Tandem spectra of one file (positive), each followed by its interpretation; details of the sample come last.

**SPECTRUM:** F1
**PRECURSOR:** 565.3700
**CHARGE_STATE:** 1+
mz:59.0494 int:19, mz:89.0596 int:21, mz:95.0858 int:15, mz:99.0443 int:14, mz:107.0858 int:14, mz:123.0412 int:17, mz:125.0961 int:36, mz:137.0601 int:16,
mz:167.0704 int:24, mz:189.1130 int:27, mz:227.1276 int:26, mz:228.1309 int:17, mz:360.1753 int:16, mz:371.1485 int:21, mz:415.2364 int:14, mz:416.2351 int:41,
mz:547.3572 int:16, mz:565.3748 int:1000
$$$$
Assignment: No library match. No formula scored well. By mass alone: 167.0704 C9H11O3+, 137.0601 C8H9O2+, 125.0961 C8H13O+, 107.0858 C8H11+, 99.0443 C5H7O2+, 95.0858 C7H11+, 89.0596 C4H9O2+, 59.0494 C3H7O+. Possible markers: 89.0596 (polyethylene glycol unit). tR 309 s.

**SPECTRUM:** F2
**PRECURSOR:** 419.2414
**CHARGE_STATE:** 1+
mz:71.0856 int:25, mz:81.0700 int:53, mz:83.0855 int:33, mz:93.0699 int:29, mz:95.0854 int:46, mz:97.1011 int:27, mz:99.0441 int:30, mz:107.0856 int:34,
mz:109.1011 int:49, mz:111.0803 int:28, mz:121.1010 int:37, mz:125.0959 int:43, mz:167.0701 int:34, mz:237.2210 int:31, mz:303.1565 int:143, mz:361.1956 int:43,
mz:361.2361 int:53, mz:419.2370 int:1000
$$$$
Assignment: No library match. No formula scored well. By mass alone: 125.0959 C8H13O+, 121.1010 C9H13+, 111.0803 C7H11O+, 109.1011 C8H13+, 107.0856 C8H11+, 99.0441 C5H7O2+, 97.1011 C7H13+, 95.0854 C7H11+, 93.0699 C7H9+, 83.0855 C6H11+, 81.0700 C6H9+, 71.0856 C5H11+. tR 309 s.

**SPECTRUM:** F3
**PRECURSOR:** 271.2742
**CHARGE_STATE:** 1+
mz:72.0807 int:31, mz:81.0699 int:34, mz:95.0854 int:41 <C7H11+>, mz:109.1011 int:23, mz:183.1741 int:26, mz:240.2320 int:1000 <C15H30NO+ (CH5N lost)>, mz:241.2354 int:98, mz:254.2477 int:141 <C16H32NO+ (NH3 lost)>,
mz:271.2741 int:522 <precursor>
$$$$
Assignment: Tentatively N-[3-(methylamino)propyl]dodecanamide, CCCCCCCCCCCC(=O)NCCCNC or a related isomer (C16H34N2O, [M+H]+). Confidence 0.65. tR 309 s.
Possible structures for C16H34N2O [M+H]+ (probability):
N-[3-(methylamino)propyl]dodecanamide, CCCCCCCCCCCC(=O)NCCCNC: 0.65
none of these: 0.35

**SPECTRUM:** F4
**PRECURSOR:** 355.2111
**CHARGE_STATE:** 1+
mz:81.0699 int:52 <C6H9+>, mz:83.0855 int:35, mz:93.0698 int:67 <C7H9+>, mz:95.0855 int:60 <C7H11+>, mz:97.1012 int:52 <C7H13+>, mz:107.0855 int:651 <C8H11+>, mz:108.0888 int:37, mz:109.1011 int:46 <C8H13+>,
mz:119.0852 int:32, mz:121.1011 int:106 <C9H13+>, mz:125.0960 int:114 <C8H13O+>, mz:137.0963 int:29, mz:145.1008 int:33, mz:149.0960 int:126 <C10H13O+>, mz:167.1066 int:1000 <C10H15O2+>, mz:168.1102 int:64,
mz:189.1121 int:150 <C9H17O4+>, mz:355.2098 int:67 <precursor>
$$$$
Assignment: Ion C19H31O6+, likely [M+H]+ of C19H30O6; structure open. Confidence 0.88. tR 309 s.

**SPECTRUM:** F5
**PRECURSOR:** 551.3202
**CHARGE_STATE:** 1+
mz:59.0494 int:80 <C3H7O+>, mz:83.0492 int:76 <C5H7O+>, mz:97.1011 int:100 <C7H13+>, mz:99.0439 int:89 <C5H7O2+>, mz:107.0854 int:84 <C8H11+>, mz:123.0416 int:130 <C5H8NaO2+>, mz:125.0960 int:174 <C8H13O+>, mz:151.0741 int:74,
mz:189.1128 int:80 <C9H17O4+>, mz:227.1265 int:112, mz:251.1254 int:256 <C12H20NaO4+>, mz:309.1667 int:109 <C15H26NaO5+>, mz:335.1825 int:567 <C17H28NaO5+>, mz:349.1975 int:97 <C18H30NaO5+>, mz:377.1922 int:92 <C19H30NaO6+>, mz:393.2244 int:89 <C20H34NaO6+>,
mz:533.3105 int:89, mz:551.3203 int:1000 <precursor>
$$$$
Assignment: Tentative composition C28H48NaO9+. This scan alone may not settle the call. Confidence 0.73. tR 310 s.

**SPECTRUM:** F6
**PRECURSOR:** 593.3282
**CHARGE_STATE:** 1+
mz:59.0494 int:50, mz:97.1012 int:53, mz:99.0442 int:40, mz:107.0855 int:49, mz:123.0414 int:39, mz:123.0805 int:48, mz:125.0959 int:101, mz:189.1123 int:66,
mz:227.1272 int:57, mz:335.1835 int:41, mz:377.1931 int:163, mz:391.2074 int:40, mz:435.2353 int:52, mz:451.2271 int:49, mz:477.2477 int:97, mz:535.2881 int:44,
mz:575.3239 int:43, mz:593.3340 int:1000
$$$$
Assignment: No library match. No formula scored well. By mass alone: 125.0959 C8H13O+, 123.0805 C8H11O+, 107.0855 C8H11+, 99.0442 C5H7O2+, 97.1012 C7H13+, 59.0494 C3H7O+. tR 310 s.

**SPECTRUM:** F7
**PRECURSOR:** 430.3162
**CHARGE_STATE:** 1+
mz:59.0494 int:151 <C3H7O+>, mz:81.0699 int:234 <C6H9+>, mz:93.0699 int:213 <C7H9+>, mz:95.0855 int:159 <C7H11+>, mz:99.0442 int:169 <C5H7O2+>, mz:107.0855 int:210 <C8H11+>, mz:109.1012 int:207 <C8H13+>, mz:125.0961 int:1000 <C8H13O+>,
mz:127.1116 int:222 <C8H15O+>, mz:155.1065 int:176 <C9H15O2+>, mz:165.1276 int:160 <C11H17O+>, mz:189.1119 int:188 <C9H17O4+>, mz:221.1536 int:204 <C14H21O2+>, mz:227.1274 int:260 <C12H19O4+>, mz:245.1381 int:181 <C12H21O5+>, mz:359.2581 int:229 <C23H35O3+ (H9NO3 lost)>,
mz:377.2685 int:645 <C23H37O4+ (2 H2O + NH3 lost)>, mz:395.2803 int:765 <C23H39O5+ (H2O + NH3 lost)>
$$$$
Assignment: Ion C23H44NO6+, likely [M+NH4]+ of C23H40O6; structure open. Confidence 0.89. tR 310 s.

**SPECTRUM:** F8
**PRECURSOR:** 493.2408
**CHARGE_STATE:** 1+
mz:59.0494 int:12, mz:89.0596 int:12, mz:95.0854 int:11, mz:97.1012 int:14, mz:99.0440 int:13, mz:107.0853 int:14, mz:125.0961 int:39 <C8H13O+>, mz:163.1116 int:17 <C11H15O+>,
mz:189.1121 int:32 <C9H17O4+>, mz:211.0939 int:16, mz:227.1272 int:22 <C12H19O4+>, mz:245.1375 int:25 <C12H21O5+>, mz:249.1095 int:411 <C12H18NaO4+>, mz:250.1133 int:23, mz:267.1200 int:30 <C12H20NaO5+>, mz:305.1356 int:175 <C15H22NaO5+>,
mz:306.1382 int:16, mz:493.2387 int:1000 <precursor>
$$$$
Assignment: Ion C24H38NaO9+, likely [M+Na]+ of C24H38O9; structure open. Confidence 0.85. tR 311 s.

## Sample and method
Source given for the study: built environment
Acquired on: Q Exactive
Study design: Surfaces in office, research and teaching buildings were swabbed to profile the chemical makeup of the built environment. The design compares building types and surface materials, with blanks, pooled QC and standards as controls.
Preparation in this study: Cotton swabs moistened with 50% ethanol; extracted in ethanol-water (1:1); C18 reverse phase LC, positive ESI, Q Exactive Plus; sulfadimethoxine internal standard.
Surface location: couch_Rarmrest
Method: C18 positive ESI Q Exactive Plus
Material: cloth surface swab
Extract: 50% ethanol
Setting: office building
Title: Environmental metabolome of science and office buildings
Keywords: built environment
